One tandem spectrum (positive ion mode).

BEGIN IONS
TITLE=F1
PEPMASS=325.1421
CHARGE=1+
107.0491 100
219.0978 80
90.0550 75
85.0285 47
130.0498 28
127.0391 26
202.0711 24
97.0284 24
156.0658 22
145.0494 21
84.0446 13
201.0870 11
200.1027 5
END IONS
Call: By mass alone: 130.0498 C5H8NO3+, 127.0391 C6H7O3+, 107.0491 C7H7O+, 97.0284 C5H5O2+, 90.0550 C3H8NO2+, 85.0285 C4H5O2+, 84.0446 C4H6NO+. tR 34 s.

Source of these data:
Organism: Cucumis melo
Mass spectrometer: Q Exactive
Material: root, middle section
Time: 5 days
Dataset: bacterized roots
Tags: Bacterized melon roots
MassIVE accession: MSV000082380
